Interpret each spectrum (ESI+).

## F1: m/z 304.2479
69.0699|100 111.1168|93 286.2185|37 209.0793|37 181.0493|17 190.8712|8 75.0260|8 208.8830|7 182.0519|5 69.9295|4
[M+NH4]+ of C16H30O4; a weak lead is 2,2,4-Trimethyl-1,3-pentadienol diisobutyrate, CC(C)C(=O)OCC(C)(C)C(OC(=O)C(C)C)C(C)C or something close to it. A better scan would help confirm this. Elutes at 151 s.
Fragment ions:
- 111.1168 C8H15+
- 69.0699 C5H9+
Ranked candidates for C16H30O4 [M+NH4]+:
- 2,2,4-Trimethyl-1,3-pentadienol diisobutyrate, CC(C)C(=O)OCC(C)(C)C(OC(=O)C(C)C)C(C)C, p=0.43
- not listed, p=0.57

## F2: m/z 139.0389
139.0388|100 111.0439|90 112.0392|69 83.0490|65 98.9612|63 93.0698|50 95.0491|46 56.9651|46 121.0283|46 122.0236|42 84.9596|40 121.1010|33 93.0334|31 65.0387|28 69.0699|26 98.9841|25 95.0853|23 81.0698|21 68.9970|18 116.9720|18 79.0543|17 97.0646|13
Likely formula C7H6O3 ([M+H]+, ion C7H7O3+). Elutes at 149 s.

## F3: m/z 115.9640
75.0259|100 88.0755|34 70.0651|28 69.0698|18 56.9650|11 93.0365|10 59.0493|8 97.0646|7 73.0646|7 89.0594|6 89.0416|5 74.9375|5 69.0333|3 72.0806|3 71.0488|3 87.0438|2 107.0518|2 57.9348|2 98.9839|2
Unknown. Elutes at 163 s.

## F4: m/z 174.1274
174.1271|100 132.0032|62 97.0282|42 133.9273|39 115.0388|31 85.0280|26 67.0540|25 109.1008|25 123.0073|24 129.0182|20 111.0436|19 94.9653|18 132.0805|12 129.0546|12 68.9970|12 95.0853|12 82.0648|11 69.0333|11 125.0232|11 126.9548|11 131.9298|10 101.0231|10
Ion formula probably C12H16N+. The call may need more than this one scan. Much of the strong signal is not assigned to this ion. Elutes at 163 s.

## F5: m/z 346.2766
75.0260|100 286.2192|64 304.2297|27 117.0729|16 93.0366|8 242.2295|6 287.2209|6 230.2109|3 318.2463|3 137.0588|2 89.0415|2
Precursor loses C3H6 to 304.2297. Ranked ion formulas (unconfirmed): C19H40NO2S+ (78% of fragment height). The first would be C19H39NO2S as [M+H]+. If C19H40NO2S+: peaks explained: 304.2297 C16H34NO2S+, 286.2192 C16H32NOS+, 117.0729 C6H13S+, 93.0366 C3H9OS+, 75.0260 C3H7S+. Elutes at 164 s.

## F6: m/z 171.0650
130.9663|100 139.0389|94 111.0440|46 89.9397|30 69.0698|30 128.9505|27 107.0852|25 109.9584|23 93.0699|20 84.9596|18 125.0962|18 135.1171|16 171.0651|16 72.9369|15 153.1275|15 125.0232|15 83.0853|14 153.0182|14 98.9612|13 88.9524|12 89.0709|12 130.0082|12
Likely formula C8H10O4 ([M+H]+, ion C8H11O4+). Elutes at 154 s.

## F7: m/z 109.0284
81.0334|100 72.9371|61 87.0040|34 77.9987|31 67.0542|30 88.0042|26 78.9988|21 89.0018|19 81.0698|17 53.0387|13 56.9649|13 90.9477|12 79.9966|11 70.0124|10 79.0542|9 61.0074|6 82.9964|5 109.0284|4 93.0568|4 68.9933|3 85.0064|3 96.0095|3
The ion is C6H5O2+. Much of the strong signal is not assigned to this ion. Elutes at 156 s.

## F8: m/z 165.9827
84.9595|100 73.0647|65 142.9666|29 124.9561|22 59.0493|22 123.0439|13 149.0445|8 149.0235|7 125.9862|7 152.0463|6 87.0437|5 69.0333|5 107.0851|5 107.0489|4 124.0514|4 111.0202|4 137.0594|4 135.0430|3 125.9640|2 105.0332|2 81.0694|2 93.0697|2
Reads as inorganic or metal-containing ion. A better scan would help confirm this. Elutes at 162 s.

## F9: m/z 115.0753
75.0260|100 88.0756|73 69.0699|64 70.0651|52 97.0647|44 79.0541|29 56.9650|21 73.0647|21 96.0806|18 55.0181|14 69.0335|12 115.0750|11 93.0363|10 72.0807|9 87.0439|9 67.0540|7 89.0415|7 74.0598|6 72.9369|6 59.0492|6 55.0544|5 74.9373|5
Precursor loses H2O to 97.0647, 2 H2O to 79.0541, C2H2O to 73.0647, CH2O2 to 69.0699. Small ions: 97.0647 C6H9O+, 87.0439 C4H7O2+, 74.0598 C3H8NO+, 73.0647 C4H9O+, 70.0651 C4H8N+, 69.0699 C5H9+, 69.0335 C4H5O+, 67.0540 C5H7+, 59.0492 C3H7O+, 55.0544 C4H7+, 55.0181 C3H3O+. Elutes at 152 s.

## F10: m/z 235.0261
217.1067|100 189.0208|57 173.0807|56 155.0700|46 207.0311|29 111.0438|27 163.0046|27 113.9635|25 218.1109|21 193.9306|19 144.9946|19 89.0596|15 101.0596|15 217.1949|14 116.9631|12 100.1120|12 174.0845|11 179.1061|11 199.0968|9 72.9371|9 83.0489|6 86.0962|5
Precursor loses CO to 207.0311, CH2O2 to 189.0208, SO3 to 155.0700. Small ions: 155.0700 C8H11O3+, 111.0438 C6H7O2+, 101.0596 C5H9O2+, 89.0596 C4H9O2+, 83.0489 C5H7O+. Elutes at 154 s.

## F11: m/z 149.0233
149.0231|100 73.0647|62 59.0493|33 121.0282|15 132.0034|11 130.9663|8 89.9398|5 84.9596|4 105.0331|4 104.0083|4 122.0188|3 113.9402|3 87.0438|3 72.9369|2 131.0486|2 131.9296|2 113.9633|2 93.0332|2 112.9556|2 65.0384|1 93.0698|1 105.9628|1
The ion is C8H5O3+. Possibly formed in the source. Elutes at 161 s.

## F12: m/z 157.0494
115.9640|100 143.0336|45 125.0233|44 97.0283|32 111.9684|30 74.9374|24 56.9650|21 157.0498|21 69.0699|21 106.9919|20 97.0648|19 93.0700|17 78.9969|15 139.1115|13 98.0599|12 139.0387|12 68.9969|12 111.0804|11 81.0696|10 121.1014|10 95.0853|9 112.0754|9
Likely formula C7H8O4 ([M+H]+, ion C7H9O4+). Elutes at 152 s.

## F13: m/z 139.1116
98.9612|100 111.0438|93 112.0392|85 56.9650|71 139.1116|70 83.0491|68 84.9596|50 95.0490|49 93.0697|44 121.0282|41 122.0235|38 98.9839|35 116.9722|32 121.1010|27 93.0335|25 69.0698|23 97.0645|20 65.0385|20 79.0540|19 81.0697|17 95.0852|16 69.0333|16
The ion is C9H15O+. Much of the strong signal is not assigned to this ion. Elutes at 154 s.

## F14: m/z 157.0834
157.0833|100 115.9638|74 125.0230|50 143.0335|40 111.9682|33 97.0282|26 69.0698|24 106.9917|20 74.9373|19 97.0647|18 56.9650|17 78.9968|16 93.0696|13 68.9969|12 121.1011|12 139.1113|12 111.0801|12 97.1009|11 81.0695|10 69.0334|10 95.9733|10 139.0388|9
The ion is C6H14NaO3+. This ion alone may not settle the call. Much of the strong signal is not assigned to this ion. Elutes at 153 s.

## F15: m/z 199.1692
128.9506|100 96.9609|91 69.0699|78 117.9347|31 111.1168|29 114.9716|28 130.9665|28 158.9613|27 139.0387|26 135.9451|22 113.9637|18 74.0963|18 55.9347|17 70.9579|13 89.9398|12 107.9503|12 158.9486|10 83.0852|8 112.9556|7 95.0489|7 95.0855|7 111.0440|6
Likely formula C12H22O2 ([M+H]+, ion C12H23O2+). Much of the strong signal is not assigned to this ion. Elutes at 157 s.

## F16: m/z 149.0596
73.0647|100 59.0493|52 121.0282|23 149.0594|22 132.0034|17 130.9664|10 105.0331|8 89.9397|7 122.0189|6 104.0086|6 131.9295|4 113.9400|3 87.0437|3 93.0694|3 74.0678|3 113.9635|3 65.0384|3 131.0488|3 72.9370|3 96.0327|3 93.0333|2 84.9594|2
The ion is C9H9O2+. Elutes at 159 s.

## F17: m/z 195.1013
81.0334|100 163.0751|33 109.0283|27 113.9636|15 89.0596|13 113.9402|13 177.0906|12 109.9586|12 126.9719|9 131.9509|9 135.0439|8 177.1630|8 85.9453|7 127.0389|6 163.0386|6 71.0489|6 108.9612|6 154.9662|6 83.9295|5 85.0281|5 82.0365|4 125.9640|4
Likely formula C11H14O3 ([M+H]+, ion C11H15O3+). Elutes at 159 s.
Fragment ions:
- 177.0906 C11H13O2+
- 163.0751 C10H11O2+
- 135.0439 C8H7O2+
- 127.0389 C6H7O3+
- 109.0283 C6H5O2+
- 85.0281 C4H5O2+
- 81.0334 C5H5O+
- 71.0489 C4H7O+

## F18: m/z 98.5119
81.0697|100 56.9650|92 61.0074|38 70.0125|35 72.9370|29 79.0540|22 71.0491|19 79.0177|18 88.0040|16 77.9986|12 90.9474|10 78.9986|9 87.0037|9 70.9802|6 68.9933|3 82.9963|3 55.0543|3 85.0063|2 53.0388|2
Unknown. Elutes at 163 s.

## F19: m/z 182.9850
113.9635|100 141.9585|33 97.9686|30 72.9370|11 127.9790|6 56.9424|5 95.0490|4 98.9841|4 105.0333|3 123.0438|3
Reads as inorganic or metal-containing ion. Elutes at 161 s.

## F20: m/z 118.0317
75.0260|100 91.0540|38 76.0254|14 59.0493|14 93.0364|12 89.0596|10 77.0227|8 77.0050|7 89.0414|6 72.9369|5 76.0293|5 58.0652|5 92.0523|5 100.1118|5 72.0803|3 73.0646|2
Likely aluminium adduct ion: AlC2H7N2O2+. Elutes at 160 s.

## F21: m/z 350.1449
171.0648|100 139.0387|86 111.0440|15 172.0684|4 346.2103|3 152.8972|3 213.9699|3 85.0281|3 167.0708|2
[M+NH4]+ of C14H20O9; a weak lead is COc1ccc(O)c(OC2OC(CO)C(O)C(O)C2O)c1OC or something close to it. Likely class: Organooxygen compounds. Elutes at 153 s.
Fragment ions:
- 171.0648 C8H11O4+
- 139.0387 C7H7O3+
- 111.0440 C6H7O2+
Ranked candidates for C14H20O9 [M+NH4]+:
- Koaburaside, COc1cc(OC2OC(CO)C(O)C(O)C2O)cc(OC)c1O, p=0.23
- Leonuriside A, COc1cc(O)cc(OC)c1OC1OC(CO)C(O)C(O)C1O, p=0.10
- COc1ccc(O)c(OC2OC(CO)C(O)C(O)C2O)c1OC, p=0.05
- not listed, p=0.62

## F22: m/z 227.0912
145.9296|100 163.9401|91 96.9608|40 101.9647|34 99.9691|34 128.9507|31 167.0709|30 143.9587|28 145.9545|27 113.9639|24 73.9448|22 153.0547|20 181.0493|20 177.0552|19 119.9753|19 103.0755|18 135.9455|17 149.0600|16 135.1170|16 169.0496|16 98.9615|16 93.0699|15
Likely formula C11H14O5 ([M+H]+, ion C11H15O5+). Much of the strong signal is not assigned to this ion. Elutes at 156 s.

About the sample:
The study covers: Aspergillaceae sp., Meruliaceae sp.
Acquired on: Q Exactive Plus
Study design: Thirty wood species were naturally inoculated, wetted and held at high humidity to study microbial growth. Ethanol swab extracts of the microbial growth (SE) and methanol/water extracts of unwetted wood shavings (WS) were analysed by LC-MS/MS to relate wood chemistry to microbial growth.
Sample metadata: material: unwetted wood shavings; extract: 50/50 methanol/water
Data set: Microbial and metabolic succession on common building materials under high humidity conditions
Tags: metabolomics, built environment, wood
